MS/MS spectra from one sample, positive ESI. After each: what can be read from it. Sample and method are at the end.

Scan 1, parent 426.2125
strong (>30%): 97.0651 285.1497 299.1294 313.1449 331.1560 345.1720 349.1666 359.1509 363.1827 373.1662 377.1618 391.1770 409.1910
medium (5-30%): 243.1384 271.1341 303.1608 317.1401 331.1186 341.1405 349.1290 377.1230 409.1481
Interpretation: Small ions: 97.0651 C6H9O+. Eluted at 372 s.

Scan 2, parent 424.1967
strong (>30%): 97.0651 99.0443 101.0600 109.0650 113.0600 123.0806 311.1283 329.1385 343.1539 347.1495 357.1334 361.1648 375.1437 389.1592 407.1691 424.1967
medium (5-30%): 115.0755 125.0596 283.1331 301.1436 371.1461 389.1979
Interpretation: Likely formula C21H26O8 ([M+NH4]+, ion C21H30NO8+). A better scan would help confirm this. Eluted at 350 s.
Peaks:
97.0651: C6H9O+
99.0443: C5H7O2+
101.0600: C5H9O2+
109.0650: C7H9O+
113.0600: C6H9O2+
115.0755: C6H11O2+
125.0596: C7H9O2+
283.1331: C18H19O3+ (loss of C3H11NO5)
301.1436: C18H21O4+ (loss of C3H9NO4)
311.1283: C19H19O4+ (loss of C2H11NO4)
329.1385: C19H21O5+ (loss of C2H9NO3)
343.1539: C20H23O5+ (loss of CH7NO3)
347.1495: C19H23O6+ (loss of C2H7NO2)
357.1334: C20H21O6+ (loss of CH9NO2)
361.1648: C20H25O6+ (loss of CH5NO2)
375.1437: C20H23O7+ (loss of CH7NO)
389.1592: C21H25O7+ (loss of H2O + NH3)
407.1691: C21H27O8+ (loss of NH3)
424.1967: precursor

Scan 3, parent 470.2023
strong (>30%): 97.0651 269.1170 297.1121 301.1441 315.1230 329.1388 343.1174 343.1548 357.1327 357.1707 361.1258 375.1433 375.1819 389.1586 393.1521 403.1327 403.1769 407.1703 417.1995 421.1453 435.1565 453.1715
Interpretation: Composition C22H32NO10+; not identified further. Eluted at 355 s.
Peaks:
97.0651: C6H9O+
301.1441: C18H21O4+ (loss of C4H11NO6)
329.1388: C19H21O5+ (loss of C3H11NO5)
343.1174: C19H19O6+ (loss of C3H13NO4)
343.1548: C20H23O5+ (loss of C2H9NO5)
357.1327: C20H21O6+ (loss of C2H11NO4)
357.1707: C21H25O5+ (loss of CH7NO5)
375.1433: C20H23O7+ (loss of C2H9NO3)
375.1819: C21H27O6+ (loss of CH5NO4)
389.1586: C21H25O7+ (loss of CH7NO3)
407.1703: C21H27O8+ (loss of CH5NO2)
417.1995: C19H31NO9+•

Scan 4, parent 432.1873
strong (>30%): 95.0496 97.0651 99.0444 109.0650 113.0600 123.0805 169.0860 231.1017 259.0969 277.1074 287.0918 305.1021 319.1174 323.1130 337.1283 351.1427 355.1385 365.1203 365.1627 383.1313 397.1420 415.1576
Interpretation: Likely formula C19H26O10 ([M+NH4]+, ion C19H30NO10+). Eluted at 350 s.
Peaks:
95.0496: C6H7O+
97.0651: C6H9O+
99.0444: C5H7O2+
109.0650: C7H9O+
113.0600: C6H9O2+
169.0860: C9H13O3+
231.1017: C14H15O3+
287.0918: C16H15O5+ (loss of C3H15NO5)
305.1021: C16H17O6+ (loss of C3H13NO4)
319.1174: C17H19O6+ (loss of C2H11NO4)
323.1130: C16H19O7+ (loss of C3H11NO3)
337.1283: C17H21O7+ (loss of C2H9NO3)
351.1427: C18H23O7+ (loss of CH7NO3)
355.1385: C17H23O8+ (loss of C2H7NO2)

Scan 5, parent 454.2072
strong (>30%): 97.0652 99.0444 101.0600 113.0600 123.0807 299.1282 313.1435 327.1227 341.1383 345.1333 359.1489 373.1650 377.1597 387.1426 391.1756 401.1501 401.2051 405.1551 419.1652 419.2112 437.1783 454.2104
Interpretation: Composition C22H32NO9+; not identified further. Eluted at 362 s.
Peaks:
97.0652: C6H9O+
99.0444: C5H7O2+
101.0600: C5H9O2+
113.0600: C6H9O2+
313.1435: C19H21O4+ (loss of C3H11NO5)
327.1227: C19H19O5+ (loss of C3H13NO4)
341.1383: C20H21O5+ (loss of C2H11NO4)
345.1333: C19H21O6+ (loss of C3H11NO3)
359.1489: C20H23O6+ (loss of C2H9NO3)
373.1650: C21H25O6+ (loss of CH7NO3)
377.1597: C20H25O7+ (loss of C2H7NO2)
387.1426: C21H23O7+ (loss of CH9NO2)
391.1756: C21H27O7+ (loss of CH5NO2)
401.2051: C19H31NO8+•
405.1551: C21H25O8+ (loss of CH7NO)
454.2104: precursor

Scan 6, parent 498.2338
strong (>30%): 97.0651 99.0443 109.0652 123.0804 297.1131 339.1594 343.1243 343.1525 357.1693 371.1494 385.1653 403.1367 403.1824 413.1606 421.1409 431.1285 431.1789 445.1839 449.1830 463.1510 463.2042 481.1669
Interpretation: Composition C24H36NO10+; not identified further. Eluted at 356 s.
Peaks:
97.0651: C6H9O+
99.0443: C5H7O2+
109.0652: C7H9O+
339.1594: C21H23O4+ (loss of C3H13NO6)
357.1693: C21H25O5+ (loss of C3H11NO5)
371.1494: C21H23O6+ (loss of C3H13NO4)
385.1653: C22H25O6+ (loss of C2H11NO4)
403.1824: C18H29NO9+•
413.1606: C23H25O7+ (loss of CH11NO3)
431.1789: C19H29NO10+•

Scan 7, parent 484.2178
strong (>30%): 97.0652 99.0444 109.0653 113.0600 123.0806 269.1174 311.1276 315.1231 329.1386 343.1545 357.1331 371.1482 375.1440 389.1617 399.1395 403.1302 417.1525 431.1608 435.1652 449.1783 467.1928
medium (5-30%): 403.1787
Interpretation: Likely formula C23H30O10 ([M+NH4]+, ion C23H34NO10+). Eluted at 364 s.
Peaks:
97.0652: C6H9O+
99.0444: C5H7O2+
109.0653: C7H9O+
113.0600: C6H9O2+
343.1545: C20H23O5+ (loss of C3H11NO5)
357.1331: C20H21O6+ (loss of C3H13NO4)
371.1482: C21H23O6+ (loss of C2H11NO4)
375.1440: C20H23O7+ (loss of C3H11NO3)
435.1652: C22H27O9+ (loss of CH7NO)
467.1928: C23H31O10+ (loss of NH3)

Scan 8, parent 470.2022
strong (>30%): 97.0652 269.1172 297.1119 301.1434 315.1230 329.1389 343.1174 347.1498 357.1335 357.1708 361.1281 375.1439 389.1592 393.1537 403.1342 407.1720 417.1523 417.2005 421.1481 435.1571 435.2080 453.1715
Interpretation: Composition C22H32NO10+; not identified further. Eluted at 347 s.
Peaks:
97.0652: C6H9O+
301.1434: C18H21O4+ (loss of C4H11NO6)
329.1389: C19H21O5+ (loss of C3H11NO5)
343.1174: C19H19O6+ (loss of C3H13NO4)
347.1498: C19H23O6+ (loss of C3H9NO4)
357.1335: C20H21O6+ (loss of C2H11NO4)
357.1708: C21H25O5+ (loss of CH7NO5)
361.1281: C19H21O7+ (loss of C3H11NO3)
375.1439: C20H23O7+ (loss of C2H9NO3)
389.1592: C21H25O7+ (loss of CH7NO3)
393.1537: C20H25O8+ (loss of C2H7NO2)
417.2005: C19H31NO9+•
421.1481: C21H25O9+ (loss of CH7NO)

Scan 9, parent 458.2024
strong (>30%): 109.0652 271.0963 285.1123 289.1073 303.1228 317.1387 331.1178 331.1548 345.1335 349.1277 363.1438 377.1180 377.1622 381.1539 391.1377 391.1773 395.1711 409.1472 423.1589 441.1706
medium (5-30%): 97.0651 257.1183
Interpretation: Composition C21H32NO10+; not identified further. Eluted at 370 s.
Peaks:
97.0651: C6H9O+
109.0652: C7H9O+
317.1387: C18H21O5+ (loss of C3H11NO5)
331.1178: C18H19O6+ (loss of C3H13NO4)
331.1548: C19H23O5+ (loss of C2H9NO5)
345.1335: C19H21O6+ (loss of C2H11NO4)
349.1277: C18H21O7+ (loss of C3H11NO3)
363.1438: C19H23O7+ (loss of C2H9NO3)
381.1539: C19H25O8+ (loss of C2H7NO2)
391.1377: C20H23O8+ (loss of CH9NO2)
395.1711: C20H27O8+ (loss of CH5NO2)

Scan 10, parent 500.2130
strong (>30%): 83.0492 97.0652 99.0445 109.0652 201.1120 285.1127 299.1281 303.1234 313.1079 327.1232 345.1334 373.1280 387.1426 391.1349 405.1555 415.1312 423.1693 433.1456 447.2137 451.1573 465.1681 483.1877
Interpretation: Likely formula C23H30O11 ([M+NH4]+, ion C23H34NO11+). Eluted at 350 s.
Peaks:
83.0492: C5H7O+
97.0652: C6H9O+
99.0445: C5H7O2+
109.0652: C7H9O+
201.1120: C10H17O4+
303.1234: C17H19O5+ (loss of C6H15NO6)
373.1280: C20H21O7+ (loss of C3H13NO4)
387.1426: C21H23O7+ (loss of C2H11NO4)
405.1555: C21H25O8+ (loss of C2H9NO3)
483.1877: C23H31O11+ (loss of NH3)

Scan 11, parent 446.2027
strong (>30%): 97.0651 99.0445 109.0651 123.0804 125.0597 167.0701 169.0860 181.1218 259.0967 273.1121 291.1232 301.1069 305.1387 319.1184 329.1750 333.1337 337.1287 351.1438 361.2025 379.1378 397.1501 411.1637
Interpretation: Likely formula C20H28O10 ([M+NH4]+, ion C20H32NO10+). Eluted at 359 s.
Peaks:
97.0651: C6H9O+
99.0445: C5H7O2+
109.0651: C7H9O+
125.0597: C7H9O2+
167.0701: C9H11O3+
169.0860: C9H13O3+
181.1218: C11H17O2+
301.1069: C17H17O5+ (loss of C3H15NO5)
305.1387: C17H21O5+ (loss of C3H11NO5)
319.1184: C17H19O6+ (loss of C3H13NO4)
333.1337: C18H21O6+ (loss of C2H11NO4)
337.1287: C17H21O7+ (loss of C3H11NO3)
351.1438: C18H23O7+ (loss of C2H9NO3)
379.1378: C19H23O8+ (loss of CH9NO2)
397.1501: C19H25O9+ (loss of CH7NO)
411.1637: C20H27O9+ (loss of H2O + NH3)

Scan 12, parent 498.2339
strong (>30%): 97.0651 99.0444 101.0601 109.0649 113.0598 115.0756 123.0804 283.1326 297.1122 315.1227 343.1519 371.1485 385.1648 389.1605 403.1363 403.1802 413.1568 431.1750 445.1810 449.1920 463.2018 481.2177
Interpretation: Likely formula C24H32O10 ([M+NH4]+, ion C24H36NO10+). Eluted at 367 s.

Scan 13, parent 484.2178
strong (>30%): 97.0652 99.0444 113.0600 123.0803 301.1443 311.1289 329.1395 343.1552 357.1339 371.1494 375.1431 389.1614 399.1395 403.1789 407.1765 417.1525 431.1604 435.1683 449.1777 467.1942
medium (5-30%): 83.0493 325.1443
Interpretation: Composition C23H34NO10+; not identified further. Eluted at 358 s.

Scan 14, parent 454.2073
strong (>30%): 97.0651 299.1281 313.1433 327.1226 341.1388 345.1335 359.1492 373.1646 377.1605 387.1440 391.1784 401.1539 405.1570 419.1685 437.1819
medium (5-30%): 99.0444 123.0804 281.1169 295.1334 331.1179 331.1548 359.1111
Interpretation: Probably not a sample metabolite as such: calcium adduct ion, CaC16H36N3O9+. Eluted at 347 s.

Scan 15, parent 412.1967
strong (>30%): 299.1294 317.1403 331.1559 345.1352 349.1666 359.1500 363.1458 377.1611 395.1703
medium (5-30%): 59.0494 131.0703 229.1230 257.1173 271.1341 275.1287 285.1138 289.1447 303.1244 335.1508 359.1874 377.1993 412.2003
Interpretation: Likely formula C20H26O8 ([M+NH4]+, ion C20H30NO8+). Eluted at 347 s.

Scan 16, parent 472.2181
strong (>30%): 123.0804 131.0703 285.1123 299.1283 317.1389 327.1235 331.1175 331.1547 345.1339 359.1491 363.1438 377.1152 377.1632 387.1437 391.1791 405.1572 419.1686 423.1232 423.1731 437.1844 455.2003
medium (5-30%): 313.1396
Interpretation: Composition C22H34NO10+; not identified further. Eluted at 346 s.

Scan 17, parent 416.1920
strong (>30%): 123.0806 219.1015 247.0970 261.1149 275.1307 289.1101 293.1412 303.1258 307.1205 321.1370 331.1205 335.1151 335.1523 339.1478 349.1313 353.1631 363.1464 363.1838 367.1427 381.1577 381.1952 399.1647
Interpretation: Best ion formula, uncertain: C19H30NO9+. This spectrum alone may not be enough to confirm it. Eluted at 347 s.

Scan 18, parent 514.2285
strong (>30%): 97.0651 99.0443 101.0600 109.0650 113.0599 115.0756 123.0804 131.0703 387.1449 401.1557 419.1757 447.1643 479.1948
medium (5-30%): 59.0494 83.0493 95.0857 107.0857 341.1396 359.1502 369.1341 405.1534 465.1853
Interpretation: Likely formula C24H32O11 ([M+NH4]+, ion C24H36NO11+). A better scan would help confirm this. Eluted at 372 s.
Peaks:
59.0494: C3H7O+
83.0493: C5H7O+
95.0857: C7H11+
97.0651: C6H9O+
99.0443: C5H7O2+
101.0600: C5H9O2+
107.0857: C8H11+
109.0650: C7H9O+
113.0599: C6H9O2+
115.0756: C6H11O2+
131.0703: C6H11O3+
369.1341: C21H21O6+ (loss of C3H15NO5)
387.1449: C21H23O7+ (loss of C3H13NO4)
405.1534: C21H25O8+ (loss of C3H11NO3)
447.1643: C23H27O9+ (loss of CH9NO2)

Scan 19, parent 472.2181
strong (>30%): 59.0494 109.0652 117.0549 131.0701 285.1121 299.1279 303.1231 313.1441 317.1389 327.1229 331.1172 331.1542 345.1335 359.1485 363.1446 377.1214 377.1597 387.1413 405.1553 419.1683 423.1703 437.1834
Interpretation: Composition C22H34NO10+; not identified further. Eluted at 353 s.
Peaks:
59.0494: C3H7O+
109.0652: C7H9O+
117.0549: C5H9O3+
131.0701: C6H11O3+
313.1441: C19H21O4+ (loss of C3H13NO6)
327.1229: C19H19O5+ (loss of C3H15NO5)
331.1542: C19H23O5+ (loss of C3H11NO5)
345.1335: C19H21O6+ (loss of C3H13NO4)
359.1485: C20H23O6+ (loss of C2H11NO4)
363.1446: C19H23O7+ (loss of C3H11NO3)
377.1597: C20H25O7+ (loss of C2H9NO3)
405.1553: C21H25O8+ (loss of CH9NO2)

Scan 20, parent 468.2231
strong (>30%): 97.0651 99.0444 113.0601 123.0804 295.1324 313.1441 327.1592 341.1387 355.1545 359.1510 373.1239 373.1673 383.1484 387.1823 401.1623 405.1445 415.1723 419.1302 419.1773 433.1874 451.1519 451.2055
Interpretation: Composition C23H34NO9+; not identified further. Eluted at 368 s.

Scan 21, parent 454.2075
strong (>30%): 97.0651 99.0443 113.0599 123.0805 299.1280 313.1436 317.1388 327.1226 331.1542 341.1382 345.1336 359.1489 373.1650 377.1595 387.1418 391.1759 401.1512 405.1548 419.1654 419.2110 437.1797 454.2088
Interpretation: Probably not a sample metabolite as such: calcium adduct ion, CaC16H36N3O9+. Eluted at 369 s.

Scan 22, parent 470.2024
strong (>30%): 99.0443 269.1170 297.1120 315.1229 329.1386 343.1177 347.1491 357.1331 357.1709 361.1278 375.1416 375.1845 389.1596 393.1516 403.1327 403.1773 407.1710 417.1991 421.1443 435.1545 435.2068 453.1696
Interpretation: Composition C22H32NO10+; not identified further. Eluted at 362 s.
Peaks:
99.0443: C5H7O2+
329.1386: C19H21O5+ (loss of C3H11NO5)
343.1177: C19H19O6+ (loss of C3H13NO4)
347.1491: C19H23O6+ (loss of C3H9NO4)
357.1331: C20H21O6+ (loss of C2H11NO4)
357.1709: C21H25O5+ (loss of CH7NO5)
361.1278: C19H21O7+ (loss of C3H11NO3)
389.1596: C21H25O7+ (loss of CH7NO3)
407.1710: C21H27O8+ (loss of CH5NO2)
417.1991: C19H31NO9+•

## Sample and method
Listed for the study as a whole: environmental samples, Synechococcus
Acquired on: Q Exactive
Material: marine DOM extract only
Method: positive mode, Q Exactive, MS2 DDA
Study: DOM LCMS Interlab Ring Trial - Lab 2
MassIVE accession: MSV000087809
